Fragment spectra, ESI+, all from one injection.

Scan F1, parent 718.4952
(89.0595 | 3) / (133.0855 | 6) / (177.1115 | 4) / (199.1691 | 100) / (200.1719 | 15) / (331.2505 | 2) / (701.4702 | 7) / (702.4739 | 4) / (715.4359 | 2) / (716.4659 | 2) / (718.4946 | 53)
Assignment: Tentatively CCCCCCCCCC(=O)OCCOCCOCCOCCOCCOCCOCCOCCOCCOCCOCCOCCO (C34H68O14, [M+NH4]+). Estimated probability 0.62. RT = 5.8 min.
Fragment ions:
  199.1691: C12H23O2+
  701.4702: C34H69O14+ loss of NH3
  718.4946: C34H72NO14+ (precursor)
Possible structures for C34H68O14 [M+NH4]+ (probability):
  CCCCCCCCCC(=O)OCCOCCOCCOCCOCCOCCOCCOCCOCCOCCOCCOCCO: 62%
  none of these: 38%

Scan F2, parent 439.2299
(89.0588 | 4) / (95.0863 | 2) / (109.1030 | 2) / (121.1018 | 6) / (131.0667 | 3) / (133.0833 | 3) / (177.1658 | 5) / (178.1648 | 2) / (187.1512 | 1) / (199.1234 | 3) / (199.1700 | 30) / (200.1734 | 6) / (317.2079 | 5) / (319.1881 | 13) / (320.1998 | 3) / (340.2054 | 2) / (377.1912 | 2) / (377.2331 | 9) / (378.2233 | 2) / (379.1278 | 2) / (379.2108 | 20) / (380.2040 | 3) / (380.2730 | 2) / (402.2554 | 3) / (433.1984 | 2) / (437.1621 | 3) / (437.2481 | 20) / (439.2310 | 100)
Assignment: Best ion formula, uncertain: C21H36NaO8+. A better scan would help confirm this. Estimated probability 0.86. RT = 5.8 min.
Fragment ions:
  89.0588: C4H9O2+
  95.0863: C7H11+
  121.1018: C9H13+
  199.1700: C12H23O2+
  317.2079: C18H30NaO3+
  377.1912: C19H30NaO6+ loss of C2H6O2
  379.2108: C21H31O6+ loss of H5NaO2
  439.2310: C21H36NaO8+ (precursor)

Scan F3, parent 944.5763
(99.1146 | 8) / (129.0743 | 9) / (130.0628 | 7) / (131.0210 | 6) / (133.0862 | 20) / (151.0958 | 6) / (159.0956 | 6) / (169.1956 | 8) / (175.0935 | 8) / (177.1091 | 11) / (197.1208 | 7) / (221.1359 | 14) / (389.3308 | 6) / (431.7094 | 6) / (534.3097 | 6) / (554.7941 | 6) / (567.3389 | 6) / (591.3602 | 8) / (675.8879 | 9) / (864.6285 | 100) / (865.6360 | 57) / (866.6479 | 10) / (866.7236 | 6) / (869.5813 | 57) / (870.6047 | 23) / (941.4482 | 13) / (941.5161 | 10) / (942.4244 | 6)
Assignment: Small ions: 169.1956 C12H25+. RT = 5.8 min

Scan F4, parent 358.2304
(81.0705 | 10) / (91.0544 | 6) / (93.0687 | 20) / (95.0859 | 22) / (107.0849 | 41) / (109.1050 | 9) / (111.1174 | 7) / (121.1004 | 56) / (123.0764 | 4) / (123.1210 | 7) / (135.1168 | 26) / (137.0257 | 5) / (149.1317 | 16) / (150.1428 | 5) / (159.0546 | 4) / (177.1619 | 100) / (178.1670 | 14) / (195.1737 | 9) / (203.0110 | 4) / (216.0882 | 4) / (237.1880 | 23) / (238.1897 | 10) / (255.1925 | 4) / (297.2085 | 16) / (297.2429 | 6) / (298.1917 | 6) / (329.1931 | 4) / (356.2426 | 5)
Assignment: Small ions: 149.1317 C11H17+, 135.1168 C10H15+, 121.1004 C9H13+, 111.1174 C8H15+, 107.0849 C8H11+, 95.0859 C7H11+, 91.0544 C7H7+, 81.0705 C6H9+. RT = 5.9 min

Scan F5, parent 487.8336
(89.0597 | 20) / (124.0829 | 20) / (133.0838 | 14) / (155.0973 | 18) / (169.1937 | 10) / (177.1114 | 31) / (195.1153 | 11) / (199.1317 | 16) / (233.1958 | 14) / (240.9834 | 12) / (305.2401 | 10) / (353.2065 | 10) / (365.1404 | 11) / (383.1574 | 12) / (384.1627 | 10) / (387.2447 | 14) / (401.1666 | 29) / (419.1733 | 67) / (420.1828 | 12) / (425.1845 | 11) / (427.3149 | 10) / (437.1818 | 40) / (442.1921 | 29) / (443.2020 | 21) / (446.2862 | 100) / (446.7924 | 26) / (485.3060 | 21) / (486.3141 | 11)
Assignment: Small ions: 169.1937 C12H25+, 89.0597 C4H9O2+. RT = 5.9 min

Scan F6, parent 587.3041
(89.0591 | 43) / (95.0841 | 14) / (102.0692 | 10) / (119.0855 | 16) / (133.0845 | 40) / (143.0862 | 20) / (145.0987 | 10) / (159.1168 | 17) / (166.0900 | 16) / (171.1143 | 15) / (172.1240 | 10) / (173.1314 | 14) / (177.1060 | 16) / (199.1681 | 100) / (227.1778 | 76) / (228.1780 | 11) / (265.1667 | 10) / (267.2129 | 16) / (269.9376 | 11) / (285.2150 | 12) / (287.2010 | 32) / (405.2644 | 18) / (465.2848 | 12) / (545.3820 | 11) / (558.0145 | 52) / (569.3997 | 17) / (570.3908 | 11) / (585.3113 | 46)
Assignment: Best ion formula, uncertain: C29H47O12+. A better scan would help confirm this. Estimated probability 0.61. RT = 5.9 min.
Fragment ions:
  89.0591: C4H9O2+
  119.0855: C9H11+
  143.0862: C11H11+
  159.1168: C12H15+
  172.1240: C13H16+•
  173.1314: C13H17+
  199.1681: C12H23O2+
  227.1778: C17H23+
  287.2010: C19H27O2+
  405.2644: C24H37O5+
  465.2848: C26H41O7+

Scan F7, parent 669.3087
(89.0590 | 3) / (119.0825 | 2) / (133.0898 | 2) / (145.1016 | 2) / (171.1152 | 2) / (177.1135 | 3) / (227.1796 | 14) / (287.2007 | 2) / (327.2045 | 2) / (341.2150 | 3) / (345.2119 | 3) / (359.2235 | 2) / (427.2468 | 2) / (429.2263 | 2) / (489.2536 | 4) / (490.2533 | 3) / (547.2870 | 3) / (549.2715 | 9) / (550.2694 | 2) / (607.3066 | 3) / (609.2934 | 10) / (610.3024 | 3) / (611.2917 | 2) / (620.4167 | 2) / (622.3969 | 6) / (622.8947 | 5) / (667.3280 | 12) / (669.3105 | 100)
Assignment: Best ion formula, uncertain: C31H50NaO14+. A better scan would help confirm this. Estimated probability 0.81. RT = 5.9 min.
Fragment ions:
  89.0590: C4H9O2+
  145.1016: C11H13+
  227.1796: C17H23+
  287.2007: C19H27O2+
  341.2150: C15H33O8+
  427.2468: C24H36NaO5+
  429.2263: C23H34NaO6+
  489.2536: C20H41O13+
  490.2533: C25H39NaO8+•
  549.2715: C29H41O10+
  607.3066: C30H48NaO11+ loss of CH2O3
  669.3105: C31H50NaO14+ (precursor)

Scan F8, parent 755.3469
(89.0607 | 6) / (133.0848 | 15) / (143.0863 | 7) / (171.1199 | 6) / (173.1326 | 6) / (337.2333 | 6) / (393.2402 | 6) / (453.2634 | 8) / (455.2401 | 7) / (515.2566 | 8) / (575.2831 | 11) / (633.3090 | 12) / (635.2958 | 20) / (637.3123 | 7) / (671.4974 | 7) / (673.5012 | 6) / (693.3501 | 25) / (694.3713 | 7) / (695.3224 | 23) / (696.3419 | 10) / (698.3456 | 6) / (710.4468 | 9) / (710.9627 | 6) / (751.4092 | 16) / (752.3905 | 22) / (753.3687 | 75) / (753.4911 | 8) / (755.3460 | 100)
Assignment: Best ion formula, uncertain: C35H56NaO16+. Another ion of the same compound would help confirm this. RT = 5.9 min

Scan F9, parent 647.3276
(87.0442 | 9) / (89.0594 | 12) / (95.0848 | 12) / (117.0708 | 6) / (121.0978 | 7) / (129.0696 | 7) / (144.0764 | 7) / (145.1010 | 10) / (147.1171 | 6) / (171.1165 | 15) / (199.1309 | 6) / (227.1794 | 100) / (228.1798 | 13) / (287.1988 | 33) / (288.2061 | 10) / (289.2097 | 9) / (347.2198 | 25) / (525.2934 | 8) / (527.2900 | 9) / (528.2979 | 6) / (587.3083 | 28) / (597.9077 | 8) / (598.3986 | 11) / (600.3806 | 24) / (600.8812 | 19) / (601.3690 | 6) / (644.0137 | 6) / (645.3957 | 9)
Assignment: Best ion formula, uncertain: C31H51O14+. Another ion of the same compound would help confirm this. Estimated probability 0.64. RT = 5.9 min.
Fragment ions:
  87.0442: C4H7O2+
  89.0594: C4H9O2+
  95.0848: C7H11+
  129.0696: C10H9+
  145.1010: C11H13+
  147.1171: C11H15+
  171.1165: C13H15+
  227.1794: C17H23+
  287.1988: C19H27O2+
  347.2198: C21H31O4+
  587.3083: C29H47O12+ loss of C2H4O2

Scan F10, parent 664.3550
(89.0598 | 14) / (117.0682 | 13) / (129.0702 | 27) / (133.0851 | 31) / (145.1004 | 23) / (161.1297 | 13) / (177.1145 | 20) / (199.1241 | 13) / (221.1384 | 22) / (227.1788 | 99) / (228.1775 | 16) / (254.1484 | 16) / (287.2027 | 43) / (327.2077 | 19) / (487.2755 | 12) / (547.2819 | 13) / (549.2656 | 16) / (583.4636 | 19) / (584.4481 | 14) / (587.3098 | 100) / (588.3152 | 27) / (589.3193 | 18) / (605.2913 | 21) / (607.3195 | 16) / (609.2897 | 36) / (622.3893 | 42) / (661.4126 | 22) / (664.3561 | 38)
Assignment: Best ion formula, uncertain: C31H54NO14+. Another ion of the same compound would help confirm this. Estimated probability 0.72. RT = 5.9 min.
Fragment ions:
  89.0598: C4H9O2+
  129.0702: C10H9+
  145.1004: C11H13+
  221.1384: C10H21O5+
  227.1788: C17H23+
  487.2755: C21H43O12+
  549.2656: C29H41O10+
  589.3193: C29H49O12+ loss of C2H5NO2
  607.3195: C28H49NO13+•
  664.3561: C31H54NO14+ (precursor)

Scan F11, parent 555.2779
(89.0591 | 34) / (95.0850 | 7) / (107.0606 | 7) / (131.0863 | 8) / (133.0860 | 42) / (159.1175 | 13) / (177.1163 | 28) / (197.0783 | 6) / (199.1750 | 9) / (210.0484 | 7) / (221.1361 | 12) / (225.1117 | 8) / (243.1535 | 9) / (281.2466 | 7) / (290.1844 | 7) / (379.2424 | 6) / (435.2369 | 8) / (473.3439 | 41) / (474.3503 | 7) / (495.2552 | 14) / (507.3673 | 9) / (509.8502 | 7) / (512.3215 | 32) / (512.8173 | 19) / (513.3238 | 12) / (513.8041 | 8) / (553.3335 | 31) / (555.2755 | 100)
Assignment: Best ion formula, uncertain: C26H44NaO11+. A better scan would help confirm this. RT = 5.9 min

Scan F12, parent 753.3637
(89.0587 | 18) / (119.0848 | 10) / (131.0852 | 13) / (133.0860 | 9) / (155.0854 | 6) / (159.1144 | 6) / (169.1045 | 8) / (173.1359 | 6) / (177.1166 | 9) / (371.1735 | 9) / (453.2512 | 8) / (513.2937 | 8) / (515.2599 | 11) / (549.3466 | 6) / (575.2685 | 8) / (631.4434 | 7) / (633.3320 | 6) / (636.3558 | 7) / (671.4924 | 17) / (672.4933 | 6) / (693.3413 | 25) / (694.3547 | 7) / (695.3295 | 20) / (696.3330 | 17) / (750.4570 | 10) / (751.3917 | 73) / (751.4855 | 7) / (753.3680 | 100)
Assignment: Best ion formula, uncertain: C36H58NaO15+. A better scan would help confirm this. RT = 5.9 min

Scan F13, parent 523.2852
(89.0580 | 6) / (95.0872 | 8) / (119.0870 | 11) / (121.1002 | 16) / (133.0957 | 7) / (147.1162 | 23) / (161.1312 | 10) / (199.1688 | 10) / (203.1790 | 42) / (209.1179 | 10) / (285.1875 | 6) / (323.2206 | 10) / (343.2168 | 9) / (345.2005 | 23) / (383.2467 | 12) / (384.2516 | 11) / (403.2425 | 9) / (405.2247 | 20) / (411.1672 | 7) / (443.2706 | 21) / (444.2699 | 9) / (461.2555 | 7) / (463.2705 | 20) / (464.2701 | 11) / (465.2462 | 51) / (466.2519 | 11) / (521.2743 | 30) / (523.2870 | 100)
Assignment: Best ion formula, uncertain: C26H44NaO9+. A better scan would help confirm this. RT = 5.9 min

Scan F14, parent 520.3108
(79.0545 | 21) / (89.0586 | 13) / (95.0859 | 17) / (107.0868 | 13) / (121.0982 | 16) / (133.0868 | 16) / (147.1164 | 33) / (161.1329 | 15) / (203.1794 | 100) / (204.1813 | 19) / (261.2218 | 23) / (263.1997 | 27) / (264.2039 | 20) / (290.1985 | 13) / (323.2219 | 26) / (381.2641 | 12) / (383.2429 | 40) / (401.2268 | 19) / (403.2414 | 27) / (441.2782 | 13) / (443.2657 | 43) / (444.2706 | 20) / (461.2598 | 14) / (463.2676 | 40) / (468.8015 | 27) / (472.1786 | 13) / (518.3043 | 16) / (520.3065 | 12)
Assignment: Best ion formula, uncertain: C25H46NO10+. Estimated probability 0.57. RT = 5.9 min.
Fragment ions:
  79.0545: C6H7+
  89.0586: C4H9O2+
  95.0859: C7H11+
  147.1164: C11H15+
  161.1329: C12H17+
  203.1794: C15H23+
  261.2218: C18H29O+
  263.1997: C17H27O2+
  323.2219: C19H31O4+
  381.2641: C22H37O5+
  383.2429: C21H35O6+
  443.2657: C23H39O8+ loss of C2H7NO2
  461.2598: C22H39NO9+•
  520.3065: C25H46NO10+ (precursor)

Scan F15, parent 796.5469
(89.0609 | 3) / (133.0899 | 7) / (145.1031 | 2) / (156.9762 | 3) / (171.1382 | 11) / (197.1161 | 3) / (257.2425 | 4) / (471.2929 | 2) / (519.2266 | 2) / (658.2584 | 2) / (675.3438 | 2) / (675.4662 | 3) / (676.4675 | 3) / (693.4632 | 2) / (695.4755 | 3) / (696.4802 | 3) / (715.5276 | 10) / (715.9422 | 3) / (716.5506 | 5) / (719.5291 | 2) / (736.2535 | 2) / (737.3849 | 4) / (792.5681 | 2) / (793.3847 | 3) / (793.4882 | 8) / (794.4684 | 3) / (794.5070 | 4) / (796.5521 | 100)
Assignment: Small ions: 171.1382 C10H19O2+. RT = 5.9 min

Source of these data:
Organism or sample type: Homo sapiens
Instrument: maXis
Study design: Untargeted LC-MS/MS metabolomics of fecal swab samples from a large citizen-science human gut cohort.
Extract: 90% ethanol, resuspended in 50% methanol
Material: feces
Study: AmericanGut3K dataset
Tags: Fecal
Accession: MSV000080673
